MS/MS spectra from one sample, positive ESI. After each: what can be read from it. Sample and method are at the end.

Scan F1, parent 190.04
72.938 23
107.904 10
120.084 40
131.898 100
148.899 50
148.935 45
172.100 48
Likely inorganic or metal-containing ion. tR 3.4 min.

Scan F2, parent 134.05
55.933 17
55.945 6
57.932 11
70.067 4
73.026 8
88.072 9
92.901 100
Likely inorganic or metal-containing ion. A better scan would help confirm this. tR 3.4 min.

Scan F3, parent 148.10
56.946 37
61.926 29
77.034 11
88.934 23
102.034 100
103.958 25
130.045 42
Likely inorganic or metal-containing ion. A better scan would help confirm this. tR 3.4 min.

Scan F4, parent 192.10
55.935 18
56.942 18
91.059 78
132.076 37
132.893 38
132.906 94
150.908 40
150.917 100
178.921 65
Likely inorganic or metal-containing ion. A better scan would help confirm this. tR 3.4 min.

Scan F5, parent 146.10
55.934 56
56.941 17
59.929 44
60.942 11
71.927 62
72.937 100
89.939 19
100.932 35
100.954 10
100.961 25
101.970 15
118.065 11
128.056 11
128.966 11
Likely inorganic or metal-containing ion. tR 3.4 min.

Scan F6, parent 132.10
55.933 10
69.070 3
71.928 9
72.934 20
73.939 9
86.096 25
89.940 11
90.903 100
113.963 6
Low-mass fragments fit 86.096 C5H12N+. Often a marker: 86.096 (leucine or isoleucine immonium); isomers are possible. No confident formula. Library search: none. The spectrum may be mixed. tR 3.4 min.

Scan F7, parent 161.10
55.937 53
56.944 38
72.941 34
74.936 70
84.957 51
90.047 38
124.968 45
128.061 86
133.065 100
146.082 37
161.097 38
Likely inorganic or metal-containing ion. A better scan would help confirm this. tR 3.4 min.

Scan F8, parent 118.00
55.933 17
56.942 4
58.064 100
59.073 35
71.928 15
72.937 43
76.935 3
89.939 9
Likely inorganic or metal-containing ion. tR 3.4 min.

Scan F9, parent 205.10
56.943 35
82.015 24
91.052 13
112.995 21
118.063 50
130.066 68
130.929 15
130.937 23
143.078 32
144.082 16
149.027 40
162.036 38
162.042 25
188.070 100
Likely inorganic or metal-containing ion. A better scan would help confirm this. tR 3.4 min.

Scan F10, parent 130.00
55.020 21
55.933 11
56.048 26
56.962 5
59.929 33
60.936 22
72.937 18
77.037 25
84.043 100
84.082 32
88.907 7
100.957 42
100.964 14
Likely inorganic or metal-containing ion. A better scan would help confirm this. tR 3.4 min.

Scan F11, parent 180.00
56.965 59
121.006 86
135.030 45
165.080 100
Likely inorganic or metal-containing ion. A better scan would help confirm this. tR 3.4 min.

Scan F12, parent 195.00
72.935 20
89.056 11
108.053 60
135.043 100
Likely inorganic or metal-containing ion. A better scan would help confirm this. tR 3.4 min.

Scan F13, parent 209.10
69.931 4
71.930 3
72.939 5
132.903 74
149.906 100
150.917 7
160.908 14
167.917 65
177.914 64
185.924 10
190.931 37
Likely inorganic or metal-containing ion. tR 3.4 min.

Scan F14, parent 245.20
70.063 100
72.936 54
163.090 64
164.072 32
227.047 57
Likely inorganic or metal-containing ion. A better scan would help confirm this. tR 3.4 min.

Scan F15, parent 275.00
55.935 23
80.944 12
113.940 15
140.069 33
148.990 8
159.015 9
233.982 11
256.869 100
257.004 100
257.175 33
Likely inorganic or metal-containing ion. A better scan would help confirm this. tR 3.4 min.

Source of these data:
Organism or sample type: Mus musculus
MS platform: ABI Sciex 5600 TripleTOF
This injection: material: serum; treatment: none (chow diet); genotype: Ahr knockout (Ahr-/-); chromatography: Reversed phase; ACQUITY UPLC BEH C18 (100 x 2.1mm,1.7um)
Title: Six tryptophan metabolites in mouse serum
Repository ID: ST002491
